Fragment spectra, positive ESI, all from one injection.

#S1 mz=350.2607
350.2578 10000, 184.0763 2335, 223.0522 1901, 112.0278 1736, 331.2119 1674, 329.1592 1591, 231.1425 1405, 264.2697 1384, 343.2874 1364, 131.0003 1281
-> Unassigned. Retention 9.2 min.

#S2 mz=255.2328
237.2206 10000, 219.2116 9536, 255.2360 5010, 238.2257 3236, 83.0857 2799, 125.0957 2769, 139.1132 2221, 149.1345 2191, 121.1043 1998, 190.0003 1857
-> Ion formula C16H31O2+; adduct and structure open. A better scan would help confirm this. Retention 9.2 min.

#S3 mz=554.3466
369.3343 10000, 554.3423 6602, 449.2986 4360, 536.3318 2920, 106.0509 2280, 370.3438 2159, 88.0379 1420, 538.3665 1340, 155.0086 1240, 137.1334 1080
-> Small ions: 137.1334 C10H17+, 106.0509 C3H8NO3+. Retention 9.1 min.

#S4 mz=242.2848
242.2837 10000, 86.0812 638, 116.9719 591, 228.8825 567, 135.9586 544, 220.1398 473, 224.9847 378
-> Ion formula C16H36N+; adduct and structure open. Retention 9.1 min.

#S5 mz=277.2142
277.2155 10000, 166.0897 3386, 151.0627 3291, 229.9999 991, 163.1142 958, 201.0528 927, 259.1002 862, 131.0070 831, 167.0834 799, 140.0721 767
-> Ion formula C16H30NaO2+; adduct and structure open. Another ion of the same compound would help confirm this. Retention 9.2 min.

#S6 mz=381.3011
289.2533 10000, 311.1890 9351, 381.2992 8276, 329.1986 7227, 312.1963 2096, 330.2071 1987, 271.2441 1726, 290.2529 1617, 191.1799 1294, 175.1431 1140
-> Probably MG 20:3, C23H40O4, as [M+H]+. Retention 9.2 min.

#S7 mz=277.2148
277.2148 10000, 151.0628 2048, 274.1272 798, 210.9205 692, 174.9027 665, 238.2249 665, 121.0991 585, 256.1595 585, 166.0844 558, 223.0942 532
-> Ion formula C16H30NaO2+; adduct and structure open. Another ion of the same compound would help confirm this. Retention 9.2 min.

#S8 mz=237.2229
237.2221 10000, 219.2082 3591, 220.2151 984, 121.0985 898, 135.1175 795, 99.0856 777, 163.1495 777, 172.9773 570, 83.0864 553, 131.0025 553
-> Ion formula C16H29O+; adduct and structure open. A better scan would help confirm this. Retention 9.2 min.

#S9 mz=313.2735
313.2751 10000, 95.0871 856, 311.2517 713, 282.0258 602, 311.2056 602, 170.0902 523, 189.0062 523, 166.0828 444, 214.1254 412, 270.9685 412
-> Best ion formula, uncertain: C19H37O3+. A better scan would help confirm this. Retention 9.2 min.

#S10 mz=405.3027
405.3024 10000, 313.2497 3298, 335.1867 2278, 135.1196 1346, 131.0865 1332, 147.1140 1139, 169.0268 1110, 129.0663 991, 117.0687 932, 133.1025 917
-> Small ions: 131.0865 C10H11+, 129.0663 C5H9N2O2+. Retention 9.0 min.

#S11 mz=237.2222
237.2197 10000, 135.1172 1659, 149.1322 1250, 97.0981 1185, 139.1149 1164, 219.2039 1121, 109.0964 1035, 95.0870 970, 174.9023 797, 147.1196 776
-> Small ions: 149.1322 C11H17+, 135.1172 C10H15+. Retention 9.2 min.

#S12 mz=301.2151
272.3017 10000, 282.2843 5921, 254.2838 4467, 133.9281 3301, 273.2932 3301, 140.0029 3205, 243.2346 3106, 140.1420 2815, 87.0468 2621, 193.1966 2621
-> Best ion formula, uncertain: C18H30NaO2+. Another ion of the same compound would help confirm this. Retention 9.0 min.

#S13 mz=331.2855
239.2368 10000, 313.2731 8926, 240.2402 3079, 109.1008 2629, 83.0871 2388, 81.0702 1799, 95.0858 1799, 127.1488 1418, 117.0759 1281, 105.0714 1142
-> Ion C19H39O4+, likely [M+H]+ of C19H38O4; structure open. Retention 9.1 min.

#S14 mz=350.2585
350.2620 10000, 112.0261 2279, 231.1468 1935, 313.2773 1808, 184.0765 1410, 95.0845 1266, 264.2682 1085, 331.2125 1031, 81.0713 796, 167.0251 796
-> Unknown. Retention 9.1 min.

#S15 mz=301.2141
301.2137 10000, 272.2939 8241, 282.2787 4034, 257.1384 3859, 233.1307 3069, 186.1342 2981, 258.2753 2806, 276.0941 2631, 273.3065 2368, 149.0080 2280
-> Best ion formula, uncertain: C18H30NaO2+. Another ion of the same compound would help confirm this. Retention 9.0 min.

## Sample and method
Mass spectrometer: maXis
Run details: run type: pooled QC
Study: CalTech murine model autism study
Tags: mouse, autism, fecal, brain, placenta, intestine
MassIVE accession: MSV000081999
